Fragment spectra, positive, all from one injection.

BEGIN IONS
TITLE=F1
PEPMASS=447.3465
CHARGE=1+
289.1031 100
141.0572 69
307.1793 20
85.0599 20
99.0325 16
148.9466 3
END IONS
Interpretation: Tentative composition C28H47O4+. This scan alone may not settle the call. Some main peaks are unassigned, so the spectrum may be mixed. Elutes at 2810 s.

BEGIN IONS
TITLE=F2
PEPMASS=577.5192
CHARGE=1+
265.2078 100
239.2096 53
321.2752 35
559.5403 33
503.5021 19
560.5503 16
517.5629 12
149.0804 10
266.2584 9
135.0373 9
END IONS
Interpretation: Tentative composition C37H69O4+. Some main peaks are unassigned, so the spectrum may be mixed. Elutes at 2816 s.

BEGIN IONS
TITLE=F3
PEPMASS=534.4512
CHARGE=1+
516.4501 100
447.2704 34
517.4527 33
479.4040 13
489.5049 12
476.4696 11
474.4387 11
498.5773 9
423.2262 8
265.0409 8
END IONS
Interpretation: The ion is C33H60NO4+. This scan alone may not settle the call. Some main peaks are unassigned, so the spectrum may be mixed. Elutes at 2819 s.

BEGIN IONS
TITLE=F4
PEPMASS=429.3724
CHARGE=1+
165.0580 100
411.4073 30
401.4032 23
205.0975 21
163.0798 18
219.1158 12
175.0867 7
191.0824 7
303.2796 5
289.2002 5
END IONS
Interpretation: The ion is C29H49O2+. This scan alone may not settle the call. Some main peaks are unassigned, so the spectrum may be mixed. Elutes at 2820 s.

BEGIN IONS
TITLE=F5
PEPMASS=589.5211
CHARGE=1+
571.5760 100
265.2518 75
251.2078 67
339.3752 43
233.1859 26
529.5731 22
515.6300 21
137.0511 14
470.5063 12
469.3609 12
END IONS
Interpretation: The ion is C38H69O4+. This scan alone may not settle the call. Elutes at 2833 s.

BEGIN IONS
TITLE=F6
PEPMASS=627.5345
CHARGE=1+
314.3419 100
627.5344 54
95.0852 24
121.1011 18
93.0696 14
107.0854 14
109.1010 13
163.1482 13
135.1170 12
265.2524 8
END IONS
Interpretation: Tentative composition C41H71O4+. Elutes at 2842 s.
Peak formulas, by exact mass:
- 627.5344 = C41H71O4+ (precursor)
- 265.2524 = C18H33O+
- 163.1482 = C12H19+
- 135.1170 = C10H15+
- 121.1011 = C9H13+
- 109.1010 = C8H13+
- 107.0854 = C8H11+
- 95.0852 = C7H11+
- 93.0696 = C7H9+

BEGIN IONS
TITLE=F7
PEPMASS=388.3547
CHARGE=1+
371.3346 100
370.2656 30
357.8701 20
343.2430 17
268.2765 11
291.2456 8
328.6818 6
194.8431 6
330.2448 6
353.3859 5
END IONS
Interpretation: Tentative composition C24H47NNaO+. Another ion of the same compound would help confirm this. Some main peaks are unassigned, so the spectrum may be mixed. Elutes at 2846 s.

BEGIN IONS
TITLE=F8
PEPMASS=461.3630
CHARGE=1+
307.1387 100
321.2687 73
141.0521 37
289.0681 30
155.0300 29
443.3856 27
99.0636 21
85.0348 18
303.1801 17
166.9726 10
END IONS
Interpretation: Tentative composition C29H49O4+. Another ion of the same compound would help confirm this. Some main peaks are unassigned, so the spectrum may be mixed. Elutes at 2847 s.

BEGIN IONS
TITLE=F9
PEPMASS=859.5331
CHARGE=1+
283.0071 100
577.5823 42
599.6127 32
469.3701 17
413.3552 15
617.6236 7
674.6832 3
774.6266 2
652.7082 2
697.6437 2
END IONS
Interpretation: Tentative composition C43H81NaO13P+. This scan alone may not settle the call. Elutes at 2848 s.

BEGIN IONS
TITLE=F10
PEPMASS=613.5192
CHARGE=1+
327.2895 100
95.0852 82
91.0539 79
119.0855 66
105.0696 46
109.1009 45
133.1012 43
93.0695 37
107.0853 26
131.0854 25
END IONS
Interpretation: Tentative composition C40H69O4+. Elutes at 2855 s.
Peak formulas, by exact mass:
- 327.2895 = C20H39O3+
- 133.1012 = C10H13+
- 131.0854 = C10H11+
- 119.0855 = C9H11+
- 109.1009 = C8H13+
- 107.0853 = C8H11+
- 105.0696 = C8H9+
- 95.0852 = C7H11+
- 93.0695 = C7H9+
- 91.0539 = C7H7+

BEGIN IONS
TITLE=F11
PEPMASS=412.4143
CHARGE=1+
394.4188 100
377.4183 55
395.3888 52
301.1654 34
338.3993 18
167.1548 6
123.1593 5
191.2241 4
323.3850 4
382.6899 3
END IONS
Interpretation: Tentative composition C26H54NO2+. Some main peaks are unassigned, so the spectrum may be mixed. Elutes at 2872 s.

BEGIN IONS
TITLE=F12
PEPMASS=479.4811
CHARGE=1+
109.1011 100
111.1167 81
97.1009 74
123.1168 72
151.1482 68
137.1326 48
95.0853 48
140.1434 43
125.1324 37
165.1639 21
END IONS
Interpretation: Fragments with one fitting formula: 165.1639 C12H21+, 151.1482 C11H19+, 140.1434 C9H18N+, 137.1326 C10H17+, 125.1324 C9H17+, 123.1168 C9H15+, 111.1167 C8H15+, 109.1011 C8H13+, 97.1009 C7H13+, 95.0853 C7H11+. Elutes at 2888 s.

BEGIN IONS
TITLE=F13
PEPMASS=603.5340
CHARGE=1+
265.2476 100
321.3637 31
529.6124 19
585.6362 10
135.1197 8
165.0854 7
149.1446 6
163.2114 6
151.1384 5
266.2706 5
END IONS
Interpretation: Tentative composition C39H71O4+. Some main peaks are unassigned, so the spectrum may be mixed. Elutes at 2890 s.

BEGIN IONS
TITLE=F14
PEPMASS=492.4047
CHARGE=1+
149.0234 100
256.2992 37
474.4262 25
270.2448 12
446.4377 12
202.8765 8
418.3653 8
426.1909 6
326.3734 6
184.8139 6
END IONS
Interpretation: Tentative composition C30H54NO4+. This scan alone may not settle the call. Elutes at 2901 s.
Peak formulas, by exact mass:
- 256.2992 = C17H38N+
- 149.0234 = C8H5O3+

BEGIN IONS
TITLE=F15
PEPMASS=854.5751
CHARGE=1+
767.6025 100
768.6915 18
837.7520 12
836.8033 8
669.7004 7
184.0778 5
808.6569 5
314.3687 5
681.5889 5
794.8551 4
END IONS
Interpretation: Tentative composition C43H85NO13P+. Another ion of the same compound would help confirm this. Some main peaks are unassigned, so the spectrum may be mixed. Elutes at 2905 s.

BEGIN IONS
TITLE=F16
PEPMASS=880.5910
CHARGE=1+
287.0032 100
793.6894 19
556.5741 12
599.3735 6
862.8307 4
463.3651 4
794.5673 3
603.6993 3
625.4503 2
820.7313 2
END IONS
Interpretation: A weak lead: PI 36:2, C45H83O13P, [M+NH4]+. Elutes at 2914 s.

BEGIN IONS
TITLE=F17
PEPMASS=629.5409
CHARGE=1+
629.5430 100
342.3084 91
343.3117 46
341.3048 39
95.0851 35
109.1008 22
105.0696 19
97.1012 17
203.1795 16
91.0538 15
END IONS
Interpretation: Fragments with one fitting formula: 109.1008 C8H13+, 105.0696 C8H9+, 97.1012 C7H13+, 95.0851 C7H11+, 91.0538 C7H7+. Elutes at 2943 s.

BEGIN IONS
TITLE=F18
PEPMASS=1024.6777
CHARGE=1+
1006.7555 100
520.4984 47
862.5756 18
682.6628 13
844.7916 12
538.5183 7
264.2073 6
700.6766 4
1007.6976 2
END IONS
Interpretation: Tentative composition C52H98NO18+. Some main peaks are unassigned, so the spectrum may be mixed. Elutes at 2968 s.

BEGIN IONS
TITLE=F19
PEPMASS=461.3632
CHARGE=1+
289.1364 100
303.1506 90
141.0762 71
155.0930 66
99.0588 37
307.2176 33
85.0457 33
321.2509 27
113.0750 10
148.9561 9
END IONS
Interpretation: The ion is C29H49O4+. This scan alone may not settle the call. Some main peaks are unassigned, so the spectrum may be mixed. Elutes at 2976 s.

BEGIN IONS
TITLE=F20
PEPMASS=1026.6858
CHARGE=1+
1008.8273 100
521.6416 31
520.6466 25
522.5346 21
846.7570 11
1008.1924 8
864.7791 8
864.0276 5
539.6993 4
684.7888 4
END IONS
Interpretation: Tentative composition C52H98NO18+. What was isolated is the M+2 isotope of that ion. Elutes at 2979 s.

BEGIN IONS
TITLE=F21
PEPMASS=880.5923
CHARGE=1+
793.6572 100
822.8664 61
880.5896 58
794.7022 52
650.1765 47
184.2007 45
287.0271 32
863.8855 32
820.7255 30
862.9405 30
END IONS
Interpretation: Tentative composition C45H87NO13P+. Another ion of the same compound would help confirm this. Some main peaks are unassigned, so the spectrum may be mixed. Elutes at 2981 s.

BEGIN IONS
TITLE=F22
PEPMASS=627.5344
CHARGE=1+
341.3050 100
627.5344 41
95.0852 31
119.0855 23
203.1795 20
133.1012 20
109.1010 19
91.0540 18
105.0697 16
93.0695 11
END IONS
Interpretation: Tentative composition C41H71O4+. Elutes at 2983 s.
Peak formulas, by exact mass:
- 627.5344 = C41H71O4+ (precursor)
- 341.3050 = C21H41O3+
- 203.1795 = C15H23+
- 133.1012 = C10H13+
- 119.0855 = C9H11+
- 109.1010 = C8H13+
- 105.0697 = C8H9+
- 95.0852 = C7H11+
- 93.0695 = C7H9+
- 91.0540 = C7H7+

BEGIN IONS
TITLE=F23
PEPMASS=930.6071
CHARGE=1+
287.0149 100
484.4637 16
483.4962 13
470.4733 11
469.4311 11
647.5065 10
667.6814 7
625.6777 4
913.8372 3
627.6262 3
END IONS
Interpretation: A weak lead: PI 40:5, C49H85O13P, [M+NH4]+. Elutes at 2987 s.
Peak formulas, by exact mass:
- 647.5065 = C36H71O9+
- 470.4733 = C33H60N+
- 287.0149 = C7H12O10P+

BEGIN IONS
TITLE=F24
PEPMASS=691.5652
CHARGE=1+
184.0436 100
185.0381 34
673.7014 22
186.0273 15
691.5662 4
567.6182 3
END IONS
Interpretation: Tentative composition C38H78N2O6P+. What was isolated is the M+2 isotope of that ion. Elutes at 2989 s.

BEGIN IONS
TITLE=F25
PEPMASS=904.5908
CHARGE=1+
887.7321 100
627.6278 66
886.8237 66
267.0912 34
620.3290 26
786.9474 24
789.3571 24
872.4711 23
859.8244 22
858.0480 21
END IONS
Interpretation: Tentative composition C47H87NO13P+. Some main peaks are unassigned, so the spectrum may be mixed. Elutes at 2992 s.

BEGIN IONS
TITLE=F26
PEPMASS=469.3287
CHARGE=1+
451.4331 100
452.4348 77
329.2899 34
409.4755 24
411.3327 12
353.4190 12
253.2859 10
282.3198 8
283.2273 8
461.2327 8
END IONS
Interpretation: Tentative composition C28H46NaO4+. This scan alone may not settle the call. Elutes at 2997 s.

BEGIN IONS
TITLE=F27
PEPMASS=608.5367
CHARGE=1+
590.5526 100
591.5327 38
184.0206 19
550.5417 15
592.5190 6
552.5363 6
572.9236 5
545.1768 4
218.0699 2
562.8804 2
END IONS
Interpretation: Reads as inorganic or metal-containing ion. Elutes at 2998 s.

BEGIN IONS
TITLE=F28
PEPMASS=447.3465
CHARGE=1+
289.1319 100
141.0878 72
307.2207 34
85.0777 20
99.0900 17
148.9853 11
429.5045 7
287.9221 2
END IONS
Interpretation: Tentative composition C28H47O4+. Some main peaks are unassigned, so the spectrum may be mixed. Elutes at 3006 s.

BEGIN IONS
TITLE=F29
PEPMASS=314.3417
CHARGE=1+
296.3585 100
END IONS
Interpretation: Tentative composition C20H44NO+. Elutes at 3012 s.

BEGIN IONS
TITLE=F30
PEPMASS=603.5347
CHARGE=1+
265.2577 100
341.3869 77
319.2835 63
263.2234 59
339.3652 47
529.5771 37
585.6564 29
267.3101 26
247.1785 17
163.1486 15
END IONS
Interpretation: Tentative composition C39H71O4+. Elutes at 3016 s.

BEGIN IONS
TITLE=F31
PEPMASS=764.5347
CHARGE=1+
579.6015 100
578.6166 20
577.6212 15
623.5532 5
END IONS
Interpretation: Tentative composition C40H77NO10P+. What was isolated is the M+2 isotope of that ion. Elutes at 3021 s.

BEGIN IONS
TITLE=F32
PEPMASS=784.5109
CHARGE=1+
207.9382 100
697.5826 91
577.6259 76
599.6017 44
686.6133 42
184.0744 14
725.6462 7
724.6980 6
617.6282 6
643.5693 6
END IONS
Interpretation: Tentative composition C42H75NO10P+. Some main peaks are unassigned, so the spectrum may be mixed. Elutes at 3026 s.

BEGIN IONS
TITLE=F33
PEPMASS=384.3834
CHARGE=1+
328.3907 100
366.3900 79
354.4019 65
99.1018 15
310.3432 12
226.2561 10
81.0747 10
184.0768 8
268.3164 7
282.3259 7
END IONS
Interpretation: Tentative composition C24H50NO2+. Elutes at 3029 s.

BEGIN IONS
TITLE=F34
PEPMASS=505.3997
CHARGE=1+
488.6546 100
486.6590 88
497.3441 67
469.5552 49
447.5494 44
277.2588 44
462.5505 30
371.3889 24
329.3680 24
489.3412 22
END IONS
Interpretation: Tentative composition C30H53N2O4+. This scan alone may not settle the call. Some main peaks are unassigned, so the spectrum may be mixed. Elutes at 3035 s.

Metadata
Organism or sample type: Homo sapiens
Mass spectrometer: LTQ Orbitrap Velos
Treatment: icMERS-CoV infection
Material: primary lung fibroblasts
Time: 12 h
Method: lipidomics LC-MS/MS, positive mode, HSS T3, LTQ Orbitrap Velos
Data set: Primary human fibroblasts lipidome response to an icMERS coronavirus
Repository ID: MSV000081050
